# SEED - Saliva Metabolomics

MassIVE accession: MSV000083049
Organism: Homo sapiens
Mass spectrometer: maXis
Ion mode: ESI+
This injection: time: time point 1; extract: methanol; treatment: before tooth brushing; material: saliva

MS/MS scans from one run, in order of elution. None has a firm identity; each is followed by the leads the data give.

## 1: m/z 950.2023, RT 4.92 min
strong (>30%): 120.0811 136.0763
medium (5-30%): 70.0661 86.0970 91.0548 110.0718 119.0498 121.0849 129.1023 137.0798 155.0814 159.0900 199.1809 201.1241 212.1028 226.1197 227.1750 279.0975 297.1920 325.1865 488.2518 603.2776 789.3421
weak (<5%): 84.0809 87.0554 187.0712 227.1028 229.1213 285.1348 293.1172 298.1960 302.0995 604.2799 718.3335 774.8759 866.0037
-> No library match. Formula: undetermined. Low-mass fragments fit 120.0811 C8H10N+, 110.0718 C5H8N3+, 91.0548 C7H7+, 86.0970 C5H12N+, 70.0661 C4H8N+. Possible markers: 120.0811 (phenylalanine immonium), 110.0718 (histidine immonium), 86.0970 (leucine or isoleucine immonium).

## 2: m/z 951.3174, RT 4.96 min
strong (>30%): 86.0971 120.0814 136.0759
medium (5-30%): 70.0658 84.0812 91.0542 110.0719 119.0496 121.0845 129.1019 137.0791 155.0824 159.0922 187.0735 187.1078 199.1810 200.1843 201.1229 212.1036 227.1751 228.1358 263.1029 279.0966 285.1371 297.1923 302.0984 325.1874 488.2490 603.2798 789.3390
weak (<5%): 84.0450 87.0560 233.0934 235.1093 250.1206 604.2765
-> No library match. Formula: undetermined. Low-mass fragments fit 159.0922 C10H11N2+, 155.0824 C7H11N2O2+, 120.0814 C8H10N+, 110.0719 C5H8N3+, 91.0542 C7H7+, 86.0971 C5H12N+, 84.0812 C5H10N+, 70.0658 C4H8N+. Possible markers: 120.0814 (phenylalanine immonium), 110.0719 (histidine immonium), 86.0971 (leucine or isoleucine immonium).

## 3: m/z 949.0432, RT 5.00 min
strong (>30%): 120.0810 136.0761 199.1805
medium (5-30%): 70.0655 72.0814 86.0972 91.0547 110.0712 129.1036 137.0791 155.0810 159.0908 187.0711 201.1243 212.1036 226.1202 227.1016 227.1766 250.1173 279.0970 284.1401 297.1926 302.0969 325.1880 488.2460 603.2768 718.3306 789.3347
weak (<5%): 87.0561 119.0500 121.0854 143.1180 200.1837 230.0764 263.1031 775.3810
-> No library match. Formula: undetermined. Low-mass fragments fit 129.1036 C6H13N2O+, 120.0810 C8H10N+, 110.0712 C5H8N3+, 91.0547 C7H7+, 86.0972 C5H12N+, 72.0814 C4H10N+, 70.0655 C4H8N+. Possible markers: 120.0810 (phenylalanine immonium), 110.0712 (histidine immonium), 86.0972 (leucine or isoleucine immonium).

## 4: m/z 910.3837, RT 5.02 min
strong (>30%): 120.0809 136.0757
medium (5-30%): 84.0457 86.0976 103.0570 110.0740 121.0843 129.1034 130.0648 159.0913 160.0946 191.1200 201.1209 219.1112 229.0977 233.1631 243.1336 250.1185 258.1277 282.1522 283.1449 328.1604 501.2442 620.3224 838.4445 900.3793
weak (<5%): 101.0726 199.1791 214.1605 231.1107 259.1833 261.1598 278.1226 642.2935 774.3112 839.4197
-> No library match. Formula: undetermined. Low-mass fragments fit 129.1034 C6H13N2O+, 120.0809 C8H10N+, 86.0976 C5H12N+. Possible markers: 120.0809 (phenylalanine immonium), 86.0976 (leucine or isoleucine immonium).

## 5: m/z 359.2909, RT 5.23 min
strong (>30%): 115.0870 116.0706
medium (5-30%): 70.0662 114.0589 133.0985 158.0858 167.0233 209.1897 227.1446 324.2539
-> Tentatively 3-hydroxytetradecanoyl ornithine, CCCCCCCCCCCC(O)CC(=O)NC(CCCN)C(=O)O or a related isomer (C19H38N2O4, [M+H]+). Class: Carboxylic acids and derivatives.
Fragment ions: 70.0662 C4H8N+; 115.0870 C5H11N2O+; 116.0706 C5H10NO2+; 133.0985 C5H13N2O2+; 324.2539 C19H34NO3+ loss of H2O + NH3
Chance of each structure for C19H38N2O4 [M+H]+: 3-hydroxytetradecanoyl ornithine, CCCCCCCCCCCC(O)CC(=O)NC(CCCN)C(=O)O, p=0.55; something else, p=0.45

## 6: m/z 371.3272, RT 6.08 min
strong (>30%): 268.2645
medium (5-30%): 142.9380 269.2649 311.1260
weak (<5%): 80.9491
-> Tentative composition C21H43N2O3+.
Fragment ions: 268.2645 C17H34NO+ loss of C4H9NO2

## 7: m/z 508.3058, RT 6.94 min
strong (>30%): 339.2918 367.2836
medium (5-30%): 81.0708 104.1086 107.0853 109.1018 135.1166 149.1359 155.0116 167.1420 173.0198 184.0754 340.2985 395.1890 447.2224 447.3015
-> Tentative composition C24H47NO8P+. This ion alone may not settle the call.
Fragment ions: 81.0708 C6H9+; 104.1086 C5H14NO+; 107.0853 C8H11+; 109.1018 C8H13+; 135.1166 C10H15+; 155.0116 C3H8O5P+; 184.0754 C5H15NO4P+; 339.2918 C21H39O3+ loss of C3H8NO5P

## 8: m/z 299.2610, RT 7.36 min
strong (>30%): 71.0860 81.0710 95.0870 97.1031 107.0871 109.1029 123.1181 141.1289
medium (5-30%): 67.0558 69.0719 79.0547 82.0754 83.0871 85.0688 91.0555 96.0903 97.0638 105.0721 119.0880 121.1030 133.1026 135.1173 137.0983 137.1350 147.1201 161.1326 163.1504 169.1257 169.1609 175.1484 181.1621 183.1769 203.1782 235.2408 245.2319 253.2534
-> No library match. Formula: undetermined. Low-mass fragments fit 141.1289 C9H17O+, 123.1181 C9H15+, 91.0555 C7H7+, 81.0710 C6H9+, 79.0547 C6H7+, 71.0860 C5H11+.

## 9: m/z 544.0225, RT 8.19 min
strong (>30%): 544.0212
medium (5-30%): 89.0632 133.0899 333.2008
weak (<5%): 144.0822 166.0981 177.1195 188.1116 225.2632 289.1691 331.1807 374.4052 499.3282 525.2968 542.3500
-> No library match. Formula: undetermined. Low-mass fragments fit 166.0981 C8H12N3O+, 144.0822 C10H10N+.

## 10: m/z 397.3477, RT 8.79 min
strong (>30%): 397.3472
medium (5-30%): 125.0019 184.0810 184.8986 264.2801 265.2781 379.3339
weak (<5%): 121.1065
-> Tentative composition C28H45O+.

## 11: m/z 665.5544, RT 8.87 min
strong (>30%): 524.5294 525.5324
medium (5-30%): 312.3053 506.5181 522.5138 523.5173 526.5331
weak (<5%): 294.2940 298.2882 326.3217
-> Reads as inorganic or metal-containing ion.

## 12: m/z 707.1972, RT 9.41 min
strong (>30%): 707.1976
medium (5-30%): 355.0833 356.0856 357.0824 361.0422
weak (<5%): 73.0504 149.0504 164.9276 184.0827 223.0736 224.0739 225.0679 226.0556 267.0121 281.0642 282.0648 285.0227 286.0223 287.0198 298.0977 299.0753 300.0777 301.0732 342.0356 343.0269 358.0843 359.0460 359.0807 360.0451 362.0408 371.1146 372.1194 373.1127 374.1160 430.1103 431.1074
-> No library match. Tentative formulas, best first: C34H36NaO15+ (91% of fragment height).

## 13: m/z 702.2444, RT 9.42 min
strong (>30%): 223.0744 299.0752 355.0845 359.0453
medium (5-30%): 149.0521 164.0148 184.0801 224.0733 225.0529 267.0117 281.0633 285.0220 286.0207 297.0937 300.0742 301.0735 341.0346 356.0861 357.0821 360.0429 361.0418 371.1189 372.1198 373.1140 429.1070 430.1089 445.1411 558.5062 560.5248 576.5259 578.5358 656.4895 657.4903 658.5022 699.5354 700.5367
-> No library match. Formula: undetermined.

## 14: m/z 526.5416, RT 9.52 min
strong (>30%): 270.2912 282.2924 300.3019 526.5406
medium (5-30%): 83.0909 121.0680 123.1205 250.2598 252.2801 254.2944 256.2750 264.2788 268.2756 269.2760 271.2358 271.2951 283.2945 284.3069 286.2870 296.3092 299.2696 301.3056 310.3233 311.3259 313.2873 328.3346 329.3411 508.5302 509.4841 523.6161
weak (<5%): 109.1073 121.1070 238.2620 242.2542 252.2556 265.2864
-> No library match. Formula: undetermined.

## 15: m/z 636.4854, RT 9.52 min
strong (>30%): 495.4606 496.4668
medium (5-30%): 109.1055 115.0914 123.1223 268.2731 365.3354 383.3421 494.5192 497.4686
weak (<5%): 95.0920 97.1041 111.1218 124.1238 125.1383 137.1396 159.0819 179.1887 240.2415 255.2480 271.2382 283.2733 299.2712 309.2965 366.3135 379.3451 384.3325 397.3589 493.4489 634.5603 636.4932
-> Tentative composition C37H66NO7+.
Fragment ions: 495.4606 C35H59O+ loss of C2H7NO6; 636.4932 C37H66NO7+ (precursor)
